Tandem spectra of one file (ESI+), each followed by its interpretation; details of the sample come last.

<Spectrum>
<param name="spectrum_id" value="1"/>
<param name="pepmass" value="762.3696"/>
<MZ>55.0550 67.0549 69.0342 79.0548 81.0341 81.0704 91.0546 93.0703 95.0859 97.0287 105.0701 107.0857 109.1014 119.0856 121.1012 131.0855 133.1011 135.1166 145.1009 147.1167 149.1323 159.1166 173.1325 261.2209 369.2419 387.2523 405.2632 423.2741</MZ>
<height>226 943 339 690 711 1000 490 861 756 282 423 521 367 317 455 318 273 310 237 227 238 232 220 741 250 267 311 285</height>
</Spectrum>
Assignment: Low-mass fragments fit 173.1325 C13H17+, 159.1166 C12H15+, 149.1323 C11H17+, 147.1167 C11H15+, 145.1009 C11H13+, 135.1166 C10H15+, 133.1011 C10H13+, 131.0855 C10H11+, 121.1012 C9H13+, 119.0856 C9H11+, 109.1014 C8H13+, 107.0857 C8H11+, 105.0701 C8H9+, 97.0287 C5H5O2+, 95.0859 C7H11+, 93.0703 C7H9+, 91.0546 C7H7+, 81.0704 C6H9+, 81.0341 C5H5O+, 79.0548 C6H7+, 69.0342 C4H5O+. Often a marker: 91.0546 (benzyl or tropylium); isomers are possible. Energy setting: 27.5.

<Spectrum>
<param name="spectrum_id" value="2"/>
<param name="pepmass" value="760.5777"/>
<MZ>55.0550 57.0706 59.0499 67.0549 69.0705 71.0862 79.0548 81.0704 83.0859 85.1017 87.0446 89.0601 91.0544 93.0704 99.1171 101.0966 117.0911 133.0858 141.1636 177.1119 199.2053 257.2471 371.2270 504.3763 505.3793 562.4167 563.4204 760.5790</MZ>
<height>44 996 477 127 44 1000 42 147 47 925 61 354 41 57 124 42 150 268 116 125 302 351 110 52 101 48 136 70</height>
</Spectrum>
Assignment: C38H82NO13+; most likely C38H78O13 as [M+NH4]+. No structure assigned. Energy setting: 27.5.
Annotated peaks: 55.0550 C4H7+; 57.0706 C4H9+; 59.0499 C3H7O+; 67.0549 C5H7+; 69.0705 C5H9+; 71.0862 C5H11+; 79.0548 C6H7+; 81.0704 C6H9+; 83.0859 C6H11+; 85.1017 C6H13+; 87.0446 C4H7O2+; 89.0601 C4H9O2+; 91.0544 C7H7+; 93.0704 C7H9+; 99.1171 C7H15+; 101.0966 C6H13O+; 117.0911 C6H13O2+; 133.0858 C6H13O3+; 141.1636 C10H21+; 177.1119 C8H17O4+; 199.2053 C13H27O+; 257.2471 C16H33O2+; 371.2270 C16H35O9+; 760.5790 C38H82NO13+ precursor
Chance of each structure for C38H78O13 [M+NH4]+: CCCCCCCCCCOCC(C)OCC(C)OCC(C)OCC(C)OCCOCCOCCOCCOCCOCCOCCOCCO (in silico): 21%; not listed: 79%

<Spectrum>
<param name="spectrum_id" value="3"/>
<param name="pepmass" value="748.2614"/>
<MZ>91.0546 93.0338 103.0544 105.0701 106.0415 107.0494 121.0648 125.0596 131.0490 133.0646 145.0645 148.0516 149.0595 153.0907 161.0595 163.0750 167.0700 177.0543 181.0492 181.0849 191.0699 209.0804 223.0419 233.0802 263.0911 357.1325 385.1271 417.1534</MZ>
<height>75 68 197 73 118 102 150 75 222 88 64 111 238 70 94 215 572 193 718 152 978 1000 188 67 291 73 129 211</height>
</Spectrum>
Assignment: Low-mass fragments fit 125.0596 C7H9O2+, 121.0648 C8H9O+, 107.0494 C7H7O+, 105.0701 C8H9+, 103.0544 C8H7+, 93.0338 C6H5O+, 91.0546 C7H7+. Candidate ion formulas, none certain: C39H42NO14+ 0.09. Energy setting: 27.5.

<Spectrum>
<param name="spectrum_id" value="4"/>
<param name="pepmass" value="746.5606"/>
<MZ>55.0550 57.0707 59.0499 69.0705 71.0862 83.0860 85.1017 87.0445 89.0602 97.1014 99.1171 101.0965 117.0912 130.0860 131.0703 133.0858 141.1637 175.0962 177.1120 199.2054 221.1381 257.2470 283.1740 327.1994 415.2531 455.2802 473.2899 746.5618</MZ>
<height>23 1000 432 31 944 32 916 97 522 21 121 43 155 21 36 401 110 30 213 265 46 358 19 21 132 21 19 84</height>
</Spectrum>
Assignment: C37H80NO13+; most likely C37H76O13 as [M+NH4]+. No structure assigned. Energy setting: 27.5.
Annotated peaks: 57.0707 C4H9+; 59.0499 C3H7O+; 71.0862 C5H11+; 85.1017 C6H13+; 87.0445 C4H7O2+; 89.0602 C4H9O2+; 99.1171 C7H15+; 101.0965 C6H13O+; 117.0912 C6H13O2+; 133.0858 C6H13O3+; 141.1637 C10H21+; 177.1120 C8H17O4+; 199.2054 C13H27O+; 221.1381 C10H21O5+; 257.2470 C16H33O2+; 415.2531 C18H39O10+; 746.5618 C37H80NO13+ precursor
Chance of each structure for C37H76O13 [M+NH4]+: CCCCCCCCCCOCC(C)OCC(C)OCC(C)OCCOCCOCCOCCOCCOCCOCCOCCOCCO (in silico): 18%; not listed: 82%

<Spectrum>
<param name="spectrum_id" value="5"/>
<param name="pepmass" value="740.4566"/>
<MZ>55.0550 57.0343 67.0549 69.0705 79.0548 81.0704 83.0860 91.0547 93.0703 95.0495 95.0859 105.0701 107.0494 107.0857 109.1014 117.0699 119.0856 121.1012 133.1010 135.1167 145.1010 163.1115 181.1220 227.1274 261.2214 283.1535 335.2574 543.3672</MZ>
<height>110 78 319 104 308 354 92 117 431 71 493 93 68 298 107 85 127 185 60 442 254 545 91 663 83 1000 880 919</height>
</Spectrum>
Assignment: Tentative composition C39H66NO12+. Energy setting: 27.5.
Annotated peaks: 55.0550 C4H7+; 57.0343 C3H5O+; 67.0549 C5H7+; 69.0705 C5H9+; 79.0548 C6H7+; 81.0704 C6H9+; 83.0860 C6H11+; 91.0547 C7H7+; 93.0703 C7H9+; 95.0495 C6H7O+; 95.0859 C7H11+; 105.0701 C8H9+; 107.0494 C7H7O+; 107.0857 C8H11+; 109.1014 C8H13+; 117.0699 C9H9+; 119.0856 C9H11+; 121.1012 C9H13+; 133.1010 C10H13+; 135.1167 C10H15+; 145.1010 C11H13+; 163.1115 C11H15O+; 181.1220 C11H17O2+; 227.1274 C12H19O4+; 261.2214 C18H29O+; 283.1535 C15H23O5+; 335.2574 C21H35O3+; 543.3672 C33H51O6+

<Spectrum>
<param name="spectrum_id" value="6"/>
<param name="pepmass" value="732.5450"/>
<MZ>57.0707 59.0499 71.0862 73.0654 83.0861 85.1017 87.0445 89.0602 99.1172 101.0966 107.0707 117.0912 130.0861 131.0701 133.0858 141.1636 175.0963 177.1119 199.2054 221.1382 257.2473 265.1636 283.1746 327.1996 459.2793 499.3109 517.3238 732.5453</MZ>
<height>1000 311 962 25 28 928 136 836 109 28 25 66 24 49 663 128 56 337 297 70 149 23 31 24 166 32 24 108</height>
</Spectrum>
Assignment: Tentatively CCCCCCCCCCCCOCCOCCOCCOCCOCCOCCOCCOCCOCCOCCOCCOCCO or a related isomer (C36H74O13, [M+NH4]+). Class: Organooxygen compounds. Energy setting: 27.5.
Annotated peaks: 57.0707 C4H9+; 59.0499 C3H7O+; 71.0862 C5H11+; 85.1017 C6H13+; 87.0445 C4H7O2+; 89.0602 C4H9O2+; 99.1172 C7H15+; 117.0912 C6H13O2+; 131.0701 C6H11O3+; 133.0858 C6H13O3+; 141.1636 C10H21+; 175.0963 C8H15O4+; 177.1119 C8H17O4+; 199.2054 C13H27O+; 221.1382 C10H21O5+; 257.2473 C16H33O2+; 459.2793 C20H43O11+; 732.5453 C36H78NO13+ precursor
Chance of each structure for C36H74O13 [M+NH4]+: CCCCCCCCCCCCOCCOCCOCCOCCOCCOCCOCCOCCOCCOCCOCCOCCO: 52%; not listed: 48%

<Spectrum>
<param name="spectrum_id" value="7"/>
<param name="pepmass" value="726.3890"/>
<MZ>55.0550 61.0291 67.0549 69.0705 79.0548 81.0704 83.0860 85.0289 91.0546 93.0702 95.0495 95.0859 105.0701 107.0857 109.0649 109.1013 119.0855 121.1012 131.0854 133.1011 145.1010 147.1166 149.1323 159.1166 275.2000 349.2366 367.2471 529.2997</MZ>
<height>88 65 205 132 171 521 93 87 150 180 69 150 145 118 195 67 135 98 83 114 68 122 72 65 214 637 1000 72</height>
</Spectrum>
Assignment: Candidate ion formulas, none certain: C33H60NO16+ 0.79. The first would be C33H56O16 as [M+NH4]+. Assuming C33H60NO16+: fragment formulas: 529.2997 C27H45O10+, 367.2471 C21H35O5+, 349.2366 C21H33O4+, 275.2000 C18H27O2+, 159.1166 C12H15+, 149.1323 C11H17+, 147.1166 C11H15+, 145.1010 C11H13+, 133.1011 C10H13+, 131.0854 C10H11+, 121.1012 C9H13+, 119.0855 C9H11+, 109.1013 C8H13+, 109.0649 C7H9O+, 107.0857 C8H11+, 105.0701 C8H9+, 95.0859 C7H11+, 95.0495 C6H7O+, 93.0702 C7H9+, 91.0546 C7H7+, 85.0289 C4H5O2+, 83.0860 C6H11+, 81.0704 C6H9+, 79.0548 C6H7+, 69.0705 C5H9+, 67.0549 C5H7+, 61.0291 C2H5O2+, 55.0550 C4H7+. Energy setting: 27.5.

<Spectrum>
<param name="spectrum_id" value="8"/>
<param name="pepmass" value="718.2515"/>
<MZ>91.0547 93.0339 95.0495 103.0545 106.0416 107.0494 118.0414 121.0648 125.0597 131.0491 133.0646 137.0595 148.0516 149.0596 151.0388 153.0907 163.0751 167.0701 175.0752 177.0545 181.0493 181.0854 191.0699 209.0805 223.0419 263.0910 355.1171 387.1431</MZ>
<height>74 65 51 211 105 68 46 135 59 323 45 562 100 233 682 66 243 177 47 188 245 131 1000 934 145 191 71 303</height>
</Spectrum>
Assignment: Low-mass fragments fit 125.0597 C7H9O2+, 121.0648 C8H9O+, 107.0494 C7H7O+, 103.0545 C8H7+, 95.0495 C6H7O+, 93.0339 C6H5O+, 91.0547 C7H7+. Candidate ion formulas, none certain: C31H44NO18+ 0.22; C29H45NNaO18+ 0.10. Energy setting: 27.5.

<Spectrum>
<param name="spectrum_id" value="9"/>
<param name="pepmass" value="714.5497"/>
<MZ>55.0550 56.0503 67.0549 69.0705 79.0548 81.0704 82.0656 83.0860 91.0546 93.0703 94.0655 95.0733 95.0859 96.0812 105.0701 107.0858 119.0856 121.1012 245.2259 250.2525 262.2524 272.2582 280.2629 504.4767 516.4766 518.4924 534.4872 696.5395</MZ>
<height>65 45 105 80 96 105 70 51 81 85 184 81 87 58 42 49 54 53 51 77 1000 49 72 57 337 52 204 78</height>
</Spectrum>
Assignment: A weak lead: HexCer 34:2;O3, C40H75NO9, [M+H]+. Energy setting: 27.5.
Annotated peaks: 55.0550 C4H7+; 56.0503 C3H6N+; 67.0549 C5H7+; 69.0705 C5H9+; 79.0548 C6H7+; 81.0704 C6H9+; 82.0656 C5H8N+; 83.0860 C6H11+; 91.0546 C7H7+; 93.0703 C7H9+; 94.0655 C6H8N+; 95.0859 C7H11+; 96.0812 C6H10N+; 105.0701 C8H9+; 107.0858 C8H11+; 119.0856 C9H11+; 121.1012 C9H13+; 245.2259 C18H29+; 250.2525 C17H32N+; 262.2524 C18H32N+; 272.2582 C16H34NO2+; 280.2629 C18H34NO+; 504.4767 C33H62NO2+; 516.4766 C34H62NO2+; 518.4924 C34H64NO2+; 534.4872 C34H64NO3+; 696.5395 C40H74NO8+

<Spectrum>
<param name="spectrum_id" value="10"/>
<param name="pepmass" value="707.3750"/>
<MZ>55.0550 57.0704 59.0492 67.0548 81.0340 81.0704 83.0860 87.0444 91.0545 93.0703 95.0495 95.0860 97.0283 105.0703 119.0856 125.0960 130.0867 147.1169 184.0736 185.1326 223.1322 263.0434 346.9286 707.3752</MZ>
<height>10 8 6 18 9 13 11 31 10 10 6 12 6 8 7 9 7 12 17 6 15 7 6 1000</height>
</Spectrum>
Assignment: Low-mass fragments fit 147.1169 C11H15+, 130.0867 C6H12NO2+, 125.0960 C8H13O+, 119.0856 C9H11+, 105.0703 C8H9+, 97.0283 C5H5O2+, 95.0860 C7H11+, 95.0495 C6H7O+, 93.0703 C7H9+, 91.0545 C7H7+, 87.0444 C4H7O2+, 83.0860 C6H11+, 81.0704 C6H9+, 81.0340 C5H5O+, 67.0548 C5H7+, 59.0492 C3H7O+, 57.0704 C4H9+. Often a marker: 91.0545 (benzyl or tropylium); isomers are possible. Energy setting: 27.5.

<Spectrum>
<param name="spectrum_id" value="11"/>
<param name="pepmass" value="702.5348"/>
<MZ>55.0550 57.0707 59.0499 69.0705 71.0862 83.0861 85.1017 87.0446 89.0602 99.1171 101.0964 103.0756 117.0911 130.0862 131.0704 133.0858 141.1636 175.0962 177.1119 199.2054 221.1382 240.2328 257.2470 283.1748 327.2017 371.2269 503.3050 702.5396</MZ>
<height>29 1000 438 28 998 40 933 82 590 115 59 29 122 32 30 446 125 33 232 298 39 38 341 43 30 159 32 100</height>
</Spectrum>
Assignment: C35H76NO12+; most likely C35H72O12 as [M+NH4]+. No structure assigned. Class: Organooxygen compounds. Energy setting: 27.5.
Annotated peaks: 57.0707 C4H9+; 59.0499 C3H7O+; 71.0862 C5H11+; 83.0861 C6H11+; 85.1017 C6H13+; 87.0446 C4H7O2+; 89.0602 C4H9O2+; 99.1171 C7H15+; 101.0964 C6H13O+; 117.0911 C6H13O2+; 133.0858 C6H13O3+; 141.1636 C10H21+; 177.1119 C8H17O4+; 199.2054 C13H27O+; 257.2470 C16H33O2+; 283.1748 C12H27O7+; 371.2269 C16H35O9+; 702.5396 C35H76NO12+ precursor
Chance of each structure for C35H72O12 [M+NH4]+: CCCCCCCCCCOCC(C)OCC(C)OCC(C)OCCOCCOCCOCCOCCOCCOCCOCCO (in silico): 15%; CCCCCCCCCCCCCOCCOCCOCCOCCOCCOCCOCCOCCOCCOCCOCCO: 4%; not listed: 81%

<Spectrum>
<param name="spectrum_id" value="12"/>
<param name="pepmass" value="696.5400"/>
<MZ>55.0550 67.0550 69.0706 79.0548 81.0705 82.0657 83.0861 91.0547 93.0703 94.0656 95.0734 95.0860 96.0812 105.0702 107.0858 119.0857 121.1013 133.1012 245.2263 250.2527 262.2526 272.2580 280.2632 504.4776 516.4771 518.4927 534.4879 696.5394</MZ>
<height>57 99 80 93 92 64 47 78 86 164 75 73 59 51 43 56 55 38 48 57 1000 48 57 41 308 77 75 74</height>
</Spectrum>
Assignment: A weak lead: HexCer 34:3;O2, C40H73NO8, [M+H]+. Energy setting: 27.5.
Annotated peaks: 55.0550 C4H7+; 67.0550 C5H7+; 69.0706 C5H9+; 79.0548 C6H7+; 81.0705 C6H9+; 82.0657 C5H8N+; 83.0861 C6H11+; 91.0547 C7H7+; 93.0703 C7H9+; 94.0656 C6H8N+; 95.0860 C7H11+; 96.0812 C6H10N+; 105.0702 C8H9+; 107.0858 C8H11+; 119.0857 C9H11+; 121.1013 C9H13+; 245.2263 C18H29+; 250.2527 C17H32N+; 262.2526 C18H32N+; 272.2580 C16H34NO2+; 280.2632 C18H34NO+; 504.4776 C33H62NO2+; 516.4771 C34H62NO2+; 518.4927 C34H64NO2+; 534.4879 C34H64NO3+; 696.5394 C40H74NO8+ precursor

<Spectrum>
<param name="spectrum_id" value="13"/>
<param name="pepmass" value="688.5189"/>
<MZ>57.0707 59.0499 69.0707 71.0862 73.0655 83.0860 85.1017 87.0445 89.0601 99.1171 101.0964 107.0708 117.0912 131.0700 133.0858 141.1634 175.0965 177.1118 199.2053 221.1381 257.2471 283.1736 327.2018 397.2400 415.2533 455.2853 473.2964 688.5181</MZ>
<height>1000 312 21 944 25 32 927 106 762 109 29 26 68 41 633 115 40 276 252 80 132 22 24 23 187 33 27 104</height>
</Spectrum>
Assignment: Tentatively CCCCCCCCCCCCOCCOCCOCCOCCOCCOCCOCCOCCOCCOCCOCCO or a related isomer (C34H70O12, [M+NH4]+). Class: Organooxygen compounds. Energy setting: 27.5.
Annotated peaks: 57.0707 C4H9+; 59.0499 C3H7O+; 71.0862 C5H11+; 85.1017 C6H13+; 87.0445 C4H7O2+; 89.0601 C4H9O2+; 99.1171 C7H15+; 117.0912 C6H13O2+; 131.0700 C6H11O3+; 133.0858 C6H13O3+; 141.1634 C10H21+; 175.0965 C8H15O4+; 177.1118 C8H17O4+; 199.2053 C13H27O+; 221.1381 C10H21O5+; 257.2471 C16H33O2+; 415.2533 C18H39O10+; 688.5181 C34H74NO12+ precursor
Chance of each structure for C34H70O12 [M+NH4]+: CCCCCCCCCCCCOCCOCCOCCOCCOCCOCCOCCOCCOCCOCCOCCO: 54%; not listed: 46%

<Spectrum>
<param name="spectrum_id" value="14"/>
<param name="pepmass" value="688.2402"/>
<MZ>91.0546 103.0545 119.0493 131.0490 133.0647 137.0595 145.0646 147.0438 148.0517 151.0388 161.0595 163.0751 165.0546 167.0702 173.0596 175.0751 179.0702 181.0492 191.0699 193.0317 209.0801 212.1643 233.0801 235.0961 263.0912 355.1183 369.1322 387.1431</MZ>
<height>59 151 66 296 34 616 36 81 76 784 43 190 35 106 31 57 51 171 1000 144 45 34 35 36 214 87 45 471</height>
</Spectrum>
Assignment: Tentative composition C34H42NO12S+. Energy setting: 27.5.
Annotated peaks: 91.0546 C7H7+; 103.0545 C8H7+; 119.0493 C8H7O+; 131.0490 C9H7O+; 137.0595 C8H9O2+; 147.0438 C9H7O2+; 151.0388 C8H7O3+; 161.0595 C10H9O2+; 163.0751 C10H11O2+; 167.0702 C9H11O3+; 175.0751 C11H11O2+; 179.0702 C10H11O3+; 181.0492 C9H9O4+; 191.0699 C11H11O3+; 193.0317 C10H9O2S+; 209.0801 C11H13O4+; 263.0912 C14H15O5+; 355.1183 C20H19O6+; 369.1322 C25H21OS+

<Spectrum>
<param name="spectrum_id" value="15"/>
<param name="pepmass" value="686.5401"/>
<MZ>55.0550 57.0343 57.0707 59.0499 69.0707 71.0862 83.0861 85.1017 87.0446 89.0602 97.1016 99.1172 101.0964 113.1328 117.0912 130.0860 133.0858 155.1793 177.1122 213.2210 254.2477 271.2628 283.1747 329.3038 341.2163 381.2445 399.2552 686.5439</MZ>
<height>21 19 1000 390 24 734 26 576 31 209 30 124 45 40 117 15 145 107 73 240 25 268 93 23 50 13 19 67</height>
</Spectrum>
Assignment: C35H76NO11+; most likely C35H72O11 as [M+NH4]+. No structure assigned. Class: Organooxygen compounds. Energy setting: 27.5.
Annotated peaks: 57.0707 C4H9+; 59.0499 C3H7O+; 71.0862 C5H11+; 85.1017 C6H13+; 89.0602 C4H9O2+; 99.1172 C7H15+; 101.0964 C6H13O+; 113.1328 C8H17+; 117.0912 C6H13O2+; 133.0858 C6H13O3+; 155.1793 C11H23+; 177.1122 C8H17O4+; 213.2210 C14H29O+; 271.2628 C17H35O2+; 283.1747 C12H27O7+; 341.2163 C15H33O8+; 686.5439 C35H76NO11+ precursor
Chance of each structure for C35H72O11 [M+NH4]+: CCCCCCCCCCOCC(C)OCC(C)OCC(C)OCC(C)OCC(C)OCCOCCOCCOCCOCCO (in silico): 20%; not listed: 80%

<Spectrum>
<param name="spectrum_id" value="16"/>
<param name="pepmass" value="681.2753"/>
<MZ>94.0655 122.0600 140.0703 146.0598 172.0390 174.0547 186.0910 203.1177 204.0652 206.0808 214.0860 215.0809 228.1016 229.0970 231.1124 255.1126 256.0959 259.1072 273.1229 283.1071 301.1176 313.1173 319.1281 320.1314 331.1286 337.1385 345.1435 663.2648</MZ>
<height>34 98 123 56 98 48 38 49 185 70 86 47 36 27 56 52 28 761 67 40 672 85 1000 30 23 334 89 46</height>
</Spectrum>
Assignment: Low-mass fragments fit 122.0600 C7H8NO+. Candidate ion formulas, none certain: C34H41N4O11+ 0.23. Energy setting: 27.5.

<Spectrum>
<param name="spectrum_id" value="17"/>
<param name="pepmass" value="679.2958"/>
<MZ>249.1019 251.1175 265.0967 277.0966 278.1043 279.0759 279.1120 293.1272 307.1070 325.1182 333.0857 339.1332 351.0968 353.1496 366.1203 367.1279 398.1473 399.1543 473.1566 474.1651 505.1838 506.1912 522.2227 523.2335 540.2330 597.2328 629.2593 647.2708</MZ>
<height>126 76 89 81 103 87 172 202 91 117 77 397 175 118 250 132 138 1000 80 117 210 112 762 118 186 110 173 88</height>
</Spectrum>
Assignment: Tentative composition C35H43N4O10+. Energy setting: 27.5.
Annotated peaks: 249.1019 C16H13N2O+; 251.1175 C16H15N2O+; 265.0967 C16H13N2O2+; 277.0966 C17H13N2O2+; 278.1043 C17H14N2O2+•; 279.0759 C16H11N2O3+; 279.1120 C17H15N2O2+; 293.1272 C15H19NO5+•; 307.1070 C18H15N2O3+; 325.1182 C18H17N2O4+; 339.1332 C19H19N2O4+; 351.0968 C19H15N2O5+; 353.1496 C20H21N2O4+; 366.1203 C20H18N2O5+•; 367.1279 C20H19N2O5+; 398.1473 C21H22N2O6+•; 399.1543 C21H23N2O6+; 473.1566 C23H25N2O9+; 474.1651 C26H24N3O6+; 505.1838 C24H29N2O10+; 506.1912 C27H28N3O7+; 522.2227 C28H32N3O7+; 523.2335 C30H35O8+; 540.2330 C28H34N3O8+; 629.2593 C34H37N4O8+; 647.2708 C34H39N4O9+
Chance of each structure for C35H42N4O10 [M+H]+: Hv-NCC-1, COC(=O)C1C(=O)c2c([nH]c(Cc3[nH]c(C=O)c(C)c3CCO)c2C)C1c1[nH]c(CC2NC(=O)C(C(O)CO)=C2C)c(C)c1CCC(=O)O: 23%; not listed: 77%

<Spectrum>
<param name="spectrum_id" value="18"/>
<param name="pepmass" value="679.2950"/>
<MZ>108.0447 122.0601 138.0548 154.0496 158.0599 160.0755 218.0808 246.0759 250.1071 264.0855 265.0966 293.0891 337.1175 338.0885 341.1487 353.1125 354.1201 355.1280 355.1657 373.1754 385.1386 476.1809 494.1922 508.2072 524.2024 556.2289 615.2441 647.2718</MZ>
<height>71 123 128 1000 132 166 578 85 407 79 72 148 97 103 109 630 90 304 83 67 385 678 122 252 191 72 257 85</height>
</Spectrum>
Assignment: Low-mass fragments fit 138.0548 C7H8NO2+, 122.0601 C7H8NO+, 108.0447 C6H6NO+. Energy setting: 27.5.

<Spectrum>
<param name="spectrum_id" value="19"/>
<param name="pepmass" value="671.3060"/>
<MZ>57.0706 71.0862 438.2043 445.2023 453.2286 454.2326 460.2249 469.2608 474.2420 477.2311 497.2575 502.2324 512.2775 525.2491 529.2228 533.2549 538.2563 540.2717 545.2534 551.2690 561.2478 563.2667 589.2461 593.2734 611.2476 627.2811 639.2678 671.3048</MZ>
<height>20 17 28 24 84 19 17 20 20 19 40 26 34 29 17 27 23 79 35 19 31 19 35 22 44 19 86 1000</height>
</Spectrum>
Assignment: C37H43N4O8+; most likely C37H42N4O8 as [M+H]+. No structure assigned. Class: Tetrapyrroles and derivatives. Energy setting: 27.5.
Annotated peaks: 57.0706 C4H9+; 71.0862 C5H11+; 497.2575 C35H33N2O+; 502.2324 C29H32N3O5+; 529.2228 C32H33O7+; 538.2563 C29H36N3O7+; 540.2717 C29H38N3O7+; 551.2690 C35H37NO5+•; 561.2478 C33H37O8+; 589.2461 C35H33N4O5+; 593.2734 C32H39N3O8+•; 627.2811 C35H39N4O7+; 671.3048 C37H43N4O8+ precursor
Chance of each structure for C37H42N4O8 [M+H]+: CCC1c2cc3[nH]c(c(C(=O)C(=O)OC)c4nc(cc5[nH]c(cc(n2)C1C)c(C(C)=O)c5C)C(C)C4CCC(=O)OC)c(C(=O)OC)c3C: 14%; not listed: 86%

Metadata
Species named by the depositors: Pithecellobium dulce
Instrument: Q Exactive
Data set: Reference metabolome of Pithecellobium dulce, several tissues, redundant spectra removed
